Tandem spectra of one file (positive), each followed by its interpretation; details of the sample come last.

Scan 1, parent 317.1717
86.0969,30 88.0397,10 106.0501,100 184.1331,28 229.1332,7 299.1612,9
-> C14H25N2O6+; most likely C14H24N2O6 as [M+H]+. No structure assigned. Observed at 234 s.

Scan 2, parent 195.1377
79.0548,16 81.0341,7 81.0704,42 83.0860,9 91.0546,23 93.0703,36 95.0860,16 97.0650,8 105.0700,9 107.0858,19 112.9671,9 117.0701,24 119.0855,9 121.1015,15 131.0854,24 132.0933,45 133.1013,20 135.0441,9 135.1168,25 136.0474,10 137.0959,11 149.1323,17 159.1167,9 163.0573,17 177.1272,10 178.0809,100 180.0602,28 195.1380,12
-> Losses from the precursor: CH2O2 to 149.1323, C2H4O2 to 135.1168. The ion is C12H19O2+. Observed at 262 s.

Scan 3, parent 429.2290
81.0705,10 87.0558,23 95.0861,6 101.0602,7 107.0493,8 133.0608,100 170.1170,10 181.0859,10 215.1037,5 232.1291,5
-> By mass alone: 107.0493 C7H7O+, 101.0602 C5H9O2+, 95.0861 C7H11+, 87.0558 C3H7N2O+, 81.0705 C6H9+. No confident formula. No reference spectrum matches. Observed at 225 s.

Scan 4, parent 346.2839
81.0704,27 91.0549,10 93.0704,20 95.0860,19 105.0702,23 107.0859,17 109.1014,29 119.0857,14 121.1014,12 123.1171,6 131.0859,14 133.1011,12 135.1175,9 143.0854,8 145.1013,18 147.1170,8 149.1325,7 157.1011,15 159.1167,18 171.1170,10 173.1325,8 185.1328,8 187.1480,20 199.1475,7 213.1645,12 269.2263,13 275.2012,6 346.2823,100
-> By mass alone: 159.1167 C12H15+, 145.1013 C11H13+, 109.1014 C8H13+, 107.0859 C8H11+, 105.0702 C8H9+, 95.0860 C7H11+, 93.0704 C7H9+, 81.0704 C6H9+. Formula candidates: C21H36N3O+ 0.18. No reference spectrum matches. Observed at 254 s.

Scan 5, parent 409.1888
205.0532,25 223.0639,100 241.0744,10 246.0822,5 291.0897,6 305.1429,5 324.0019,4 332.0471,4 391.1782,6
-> Formula candidates: C18H33O8S+ 0.24. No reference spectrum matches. Observed at 248 s.

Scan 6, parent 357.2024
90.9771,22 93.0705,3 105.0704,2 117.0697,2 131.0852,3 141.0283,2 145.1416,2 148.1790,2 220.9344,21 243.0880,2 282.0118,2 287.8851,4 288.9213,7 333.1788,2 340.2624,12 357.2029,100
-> The ion is C20H30NaO4+. This ion alone may not settle the call. Observed at 263 s.

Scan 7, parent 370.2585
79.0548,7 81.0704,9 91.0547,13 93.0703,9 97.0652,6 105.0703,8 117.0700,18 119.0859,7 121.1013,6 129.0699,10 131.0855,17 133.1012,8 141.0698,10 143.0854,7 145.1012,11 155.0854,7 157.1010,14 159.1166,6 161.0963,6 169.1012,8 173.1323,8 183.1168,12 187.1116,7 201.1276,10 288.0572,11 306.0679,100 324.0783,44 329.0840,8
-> The ion is C20H36NO5+. A better scan would help confirm this. Much of the strong signal is not assigned to this ion. Observed at 266 s.

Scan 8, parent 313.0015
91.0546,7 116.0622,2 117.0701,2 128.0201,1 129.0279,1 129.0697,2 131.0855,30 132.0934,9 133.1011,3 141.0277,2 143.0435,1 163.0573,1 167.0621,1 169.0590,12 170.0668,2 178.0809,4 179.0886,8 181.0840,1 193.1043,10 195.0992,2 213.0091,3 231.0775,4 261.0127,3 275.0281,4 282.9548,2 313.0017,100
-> By mass alone: 129.0697 C10H9+, 91.0546 C7H7+. Commonly read as 91.0546 (benzyl or tropylium), though other structures fit. No confident formula. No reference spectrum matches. Observed at 225 s.

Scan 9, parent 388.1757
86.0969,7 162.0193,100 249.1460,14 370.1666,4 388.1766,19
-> By mass alone: 86.0969 C5H12N+. Formula candidates: C21H26NO6+ 0.88. If right, neutral C21H25NO6, [M+H]+. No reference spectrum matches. Observed at 226 s.

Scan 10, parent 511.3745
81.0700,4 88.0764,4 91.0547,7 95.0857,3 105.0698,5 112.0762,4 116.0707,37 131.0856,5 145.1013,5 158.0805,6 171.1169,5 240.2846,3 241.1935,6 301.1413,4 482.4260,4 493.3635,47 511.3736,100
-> By mass alone: 171.1169 C13H15+, 145.1013 C11H13+, 131.0856 C10H11+, 116.0707 C5H10NO2+, 112.0762 C6H10NO+, 105.0698 C8H9+, 91.0547 C7H7+, 81.0700 C6H9+. Formula candidates: C28H51N2O6+ 0.61. If right, neutral C28H50N2O6, [M+H]+. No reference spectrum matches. Observed at 229 s.

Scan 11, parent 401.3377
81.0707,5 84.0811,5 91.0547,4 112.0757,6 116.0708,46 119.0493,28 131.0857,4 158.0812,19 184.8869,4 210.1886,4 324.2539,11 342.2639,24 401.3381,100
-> By mass alone: 158.0812 C7H12NO3+, 131.0857 C10H11+, 116.0708 C5H10NO2+, 112.0757 C6H10NO+, 91.0547 C7H7+, 84.0811 C5H10N+. Formula candidates: C22H45N2O4+ 0.47. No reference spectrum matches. Observed at 258 s.

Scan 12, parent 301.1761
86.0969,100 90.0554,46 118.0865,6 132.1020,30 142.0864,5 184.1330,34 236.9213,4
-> By mass alone: 142.0864 C7H12NO2+, 132.1020 C6H14NO2+, 118.0865 C5H12NO2+, 90.0554 C3H8NO2+, 86.0969 C5H12N+. Commonly read as 86.0969 (leucine or isoleucine immonium), though other structures fit. Formula candidates: C14H25N2O5+ 0.16. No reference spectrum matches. Observed at 253 s.

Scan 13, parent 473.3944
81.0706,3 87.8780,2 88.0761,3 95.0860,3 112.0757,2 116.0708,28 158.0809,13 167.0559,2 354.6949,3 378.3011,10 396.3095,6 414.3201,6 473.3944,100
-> Best ion formula, uncertain: C26H53N2O5+. Observed at 248 s.

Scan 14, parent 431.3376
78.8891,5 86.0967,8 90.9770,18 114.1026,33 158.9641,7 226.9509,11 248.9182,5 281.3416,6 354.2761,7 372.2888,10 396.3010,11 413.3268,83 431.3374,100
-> Losses from the precursor: H2O + NH3 to 396.3010. Best ion formula, uncertain: C25H43N4O2+. Observed at 244 s.

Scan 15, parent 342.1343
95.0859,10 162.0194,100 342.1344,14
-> Best ion formula, uncertain: C14H25NNaO5S+. This ion alone may not settle the call. Observed at 230 s.

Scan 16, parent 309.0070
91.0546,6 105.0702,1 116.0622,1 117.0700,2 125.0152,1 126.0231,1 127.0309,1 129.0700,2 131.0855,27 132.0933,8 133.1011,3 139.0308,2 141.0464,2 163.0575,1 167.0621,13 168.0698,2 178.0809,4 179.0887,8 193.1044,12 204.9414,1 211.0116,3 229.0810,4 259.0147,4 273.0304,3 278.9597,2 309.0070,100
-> Losses from the precursor: HCl to 273.0304. By mass alone: 91.0546 C7H7+. Commonly read as 91.0546 (benzyl or tropylium), though other structures fit. No confident formula. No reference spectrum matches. Observed at 227 s.

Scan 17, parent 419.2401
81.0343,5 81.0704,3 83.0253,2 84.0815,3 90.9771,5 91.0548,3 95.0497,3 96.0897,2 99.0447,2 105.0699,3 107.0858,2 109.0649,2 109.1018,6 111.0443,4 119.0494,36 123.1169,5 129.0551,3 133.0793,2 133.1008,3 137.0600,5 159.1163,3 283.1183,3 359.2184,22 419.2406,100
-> Best ion formula, uncertain: C22H36NaO6+. Observed at 258 s.

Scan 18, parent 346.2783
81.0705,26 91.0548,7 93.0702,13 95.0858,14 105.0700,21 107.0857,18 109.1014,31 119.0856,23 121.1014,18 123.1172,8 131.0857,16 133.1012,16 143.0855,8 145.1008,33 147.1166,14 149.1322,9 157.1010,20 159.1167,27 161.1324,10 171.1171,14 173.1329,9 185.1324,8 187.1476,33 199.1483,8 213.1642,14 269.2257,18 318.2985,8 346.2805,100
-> By mass alone: 145.1008 C11H13+, 131.0857 C10H11+, 121.1014 C9H13+, 119.0856 C9H11+, 109.1014 C8H13+, 107.0857 C8H11+, 105.0700 C8H9+, 81.0705 C6H9+. No confident formula. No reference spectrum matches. Observed at 254 s.

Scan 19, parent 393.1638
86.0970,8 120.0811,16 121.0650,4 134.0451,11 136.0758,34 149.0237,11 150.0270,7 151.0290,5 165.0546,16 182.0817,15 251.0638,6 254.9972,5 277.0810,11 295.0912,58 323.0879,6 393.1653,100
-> By mass alone: 136.0758 C8H10NO+, 121.0650 C8H9O+, 120.0811 C8H10N+, 86.0970 C5H12N+. Commonly read as 136.0758 (tyrosine immonium), 120.0811 (phenylalanine immonium), though other structures fit. No confident formula. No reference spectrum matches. Observed at 265 s.

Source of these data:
Species: Stachytarpheta cayennensis
Mass spectrometer: Q Exactive
Sample metadata: latitude and longitude as deposited: 21.64 N, 158.07 W; material: plant; method: C18 reverse phase, positive mode, Q Exactive; extract: methanol-water (4:1)
Data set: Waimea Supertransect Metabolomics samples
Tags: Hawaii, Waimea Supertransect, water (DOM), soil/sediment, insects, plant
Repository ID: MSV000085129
